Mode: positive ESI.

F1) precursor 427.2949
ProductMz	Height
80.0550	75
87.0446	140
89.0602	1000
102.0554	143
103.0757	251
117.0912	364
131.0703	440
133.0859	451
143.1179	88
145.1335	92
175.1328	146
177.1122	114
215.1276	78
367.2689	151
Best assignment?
Small ions: 145.1335 C7H17N2O+, 143.1179 C7H15N2O+, 131.0703 C6H11O3+, 117.0912 C6H13O2+, 103.0757 C5H11O2+, 102.0554 C4H8NO2+, 89.0602 C4H9O2+, 87.0446 C4H7O2+. Possible markers: 89.0602 (polyethylene glycol unit). Retention 199 s.

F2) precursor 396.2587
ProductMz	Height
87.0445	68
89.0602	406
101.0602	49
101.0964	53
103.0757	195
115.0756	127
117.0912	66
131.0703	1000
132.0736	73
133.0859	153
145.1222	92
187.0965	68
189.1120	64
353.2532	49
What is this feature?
Ion formula probably C18H38NO8+. Another ion of the same compound would help confirm this. Estimated probability 0.78. Retention 206 s.
Assigned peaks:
- m/z 87.0445 C4H7O2+
- m/z 89.0602 C4H9O2+
- m/z 101.0602 C5H9O2+
- m/z 101.0964 C6H13O+
- m/z 103.0757 C5H11O2+
- m/z 115.0756 C6H11O2+
- m/z 117.0912 C6H13O2+
- m/z 131.0703 C6H11O3+
- m/z 145.1222 C8H17O2+
- m/z 187.0965 C9H15O4+
- m/z 189.1120 C9H17O4+
- m/z 353.2532 C17H37O7+ (HNCO lost)

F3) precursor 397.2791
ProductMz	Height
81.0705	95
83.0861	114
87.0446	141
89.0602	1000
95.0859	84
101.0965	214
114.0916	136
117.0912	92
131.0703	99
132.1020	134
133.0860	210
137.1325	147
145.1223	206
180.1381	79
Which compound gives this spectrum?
C19H41O8+; most likely C19H40O8 as [M+H]+. No structure assigned. Estimated probability 0.75. Retention 209 s.
Chance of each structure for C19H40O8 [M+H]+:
- CCCCCOCCOCCOCCOCCOCCOCCOCCO (0.20)
- COC(CCCCCCCCCOCCOCCOCCOCCO)OO (0.05)
- other (0.75)
Assigned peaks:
- m/z 81.0705 C6H9+
- m/z 83.0861 C6H11+
- m/z 87.0446 C4H7O2+
- m/z 89.0602 C4H9O2+
- m/z 95.0859 C7H11+
- m/z 101.0965 C6H13O+
- m/z 117.0912 C6H13O2+
- m/z 131.0703 C6H11O3+
- m/z 137.1325 C10H17+
- m/z 145.1223 C8H17O2+

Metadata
Organism or sample type: Homo sapiens
Mass spectrometer: Q Exactive
Study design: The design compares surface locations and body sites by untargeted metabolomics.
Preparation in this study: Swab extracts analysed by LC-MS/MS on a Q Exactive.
Area: left
Material: skin swab
Study: MS Human habitat Group 3
MassIVE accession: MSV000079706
